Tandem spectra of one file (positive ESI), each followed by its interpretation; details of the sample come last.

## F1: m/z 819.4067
341.182|100  244.129|61[C10H18N3O4+]
70.066|32[C4H8N+]  173.129|26[C8H17N2O2+]
201.123|22[C9H17N2O3+]  147.077|15[C5H11N2O3+]
104.053|8[C4H10NS+]  120.081|8[C8H10N+]
130.050|6[C5H8NO3+]  195.112|5
Annotation?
C38H59N8O10S+; most likely C38H58N8O10S as [M+H]+. No structure assigned. (p = 0.75). It comes off at 280 s.

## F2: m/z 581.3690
70.066|100[C4H8N+]  169.134|64[C9H17N2O+]
215.139|58[C10H19N2O3+]  197.128|55[C10H17N2O2+]
272.161|17[C12H22N3O4+]  127.087|16[C6H11N2O+]
86.097|14[C5H12N+]  84.081|9[C5H10N+]
72.081|8[C4H10N+]  398.306|8
Which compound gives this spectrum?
Tentatively CC(C)CC(NC(=O)C(NC(=O)C1CCCN1)C(C)C)C(=O)NCC(=O)N1CCCC1C(=O)NC(C(=O)O)C(C)C or a related isomer (C28H48N6O7, [M+H]+). Likely class: Polypeptides. (p = 0.51). It comes off at 280 s.
Possible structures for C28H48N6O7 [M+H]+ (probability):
- CC(C)CC(NC(=O)C(NC(=O)C1CCCN1)C(C)C)C(=O)NCC(=O)N1CCCC1C(=O)NC(C(=O)O)C(C)C, p=0.42
- not listed, p=0.58

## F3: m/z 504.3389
89.060|100[C4H9O2+]  133.086|69[C6H13O3+]
177.112|19[C8H17O4+]  459.280|12[C20H43O11+ (C2H7N lost)]
87.044|6[C4H7O2+]  70.066|5
221.138|4[C10H21O5+]  504.338|4[precursor]
131.071|3
Annotation?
[M+NH4]+ of C22H46O11; best candidate, uncertain: CCOCCOCCOCCOCCOCCOCCOCCOCCOCCOCCO. Likely class: Organooxygen compounds. (p = 0.64). It comes off at 280 s.
Possible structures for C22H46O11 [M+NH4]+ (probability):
- CCOCCOCCOCCOCCOCCOCCOCCOCCOCCOCCO, p=0.64
- OCCOCCOCCOCCOCCCCOCCOCCOCCOCCOCCO, p=0.03
- not listed, p=0.33

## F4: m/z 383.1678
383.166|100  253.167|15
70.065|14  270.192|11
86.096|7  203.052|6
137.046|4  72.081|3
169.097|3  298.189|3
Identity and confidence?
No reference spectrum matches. No formula scored well. Fragments with one fitting formula: 169.097 C8H13N2O2+, 137.046 C5H5N4O+, 86.096 C5H12N+, 72.081 C4H10N+, 70.065 C4H8N+. Often a marker: 86.096 (leucine or isoleucine immonium), 70.065 (proline immonium); isomers are possible. It comes off at 281 s.

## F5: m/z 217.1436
217.143|100[precursor]  97.101|92[C7H13+]
125.096|60[C8H13O+ (C3H8O3 lost)]  55.055|56[C4H7+]
107.086|35[C8H11+]  79.054|34[C6H7+]
83.086|30[C6H11+]  155.070|28[C8H11O3+ (C3H10O lost)]
173.081|28[C8H13O4+ (C3H8 lost)]  57.034|23[C3H5O+]
Identity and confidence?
Tentatively the lipid MG 8:0;O (C11H22O5, [M+H-H2O]+). (p = 0.78). It comes off at 282 s.

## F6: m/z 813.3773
70.066|100[C4H8N+]  136.076|59[C8H10NO+]
86.097|35[C5H12N+]  167.082|27[C8H11N2O2+]
157.097|26[C7H13N2O2+]  185.093|26[C8H13N2O3+]
223.108|12[C11H15N2O3+]  237.088|10
143.118|10[C7H15N2O+]  330.147|8[C18H16N7+]
Best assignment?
Tentative composition C38H53N8O12+. (p = 0.74). It comes off at 285 s.
Possible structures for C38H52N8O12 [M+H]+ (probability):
- CC(C)CC(NC(=O)CNC(=O)C(Cc1ccc(O)cc1)NC(=O)C(CO)NC(=O)C1CCCN1C(=O)C(N)Cc1ccc(O)cc1)C(=O)NC(CC(N)=O)C(=O)O, p=0.13
- not listed, p=0.87

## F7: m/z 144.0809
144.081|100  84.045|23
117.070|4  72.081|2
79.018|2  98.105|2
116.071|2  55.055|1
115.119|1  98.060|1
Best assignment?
Tentative composition C10H10N+. Possibly formed in the source. It comes off at 294 s.

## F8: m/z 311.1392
130.065|100[C9H8N+]  294.113|48[C18H16NO3+ (NH3 lost)]
188.071|47[C11H10NO2+]  107.049|38[C7H7O+]
234.092|24[C16H12NO+ (C2H7NO2 lost)]  205.097|17[C11H13N2O2+]
311.141|9[precursor]  137.046|8
146.060|6[C9H8NO+]  200.070|5[C12H10NO2+]
Which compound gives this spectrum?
Tentatively O=C(O)C(Cc1c[nH]c2ccccc12)NCc1ccc(O)cc1 or a related isomer (C18H18N2O3, [M+H]+). (p = 0.52). It comes off at 297 s.
Possible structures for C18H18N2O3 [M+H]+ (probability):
- O=C(O)C(Cc1c[nH]c2ccccc12)NCc1ccc(O)cc1, p=0.31
- not listed, p=0.69

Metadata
Instrument: Q Exactive
Extract: methanol-water 1:1
Method: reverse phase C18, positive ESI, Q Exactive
Material: Burger
Dataset: Burger ingredients common human diet
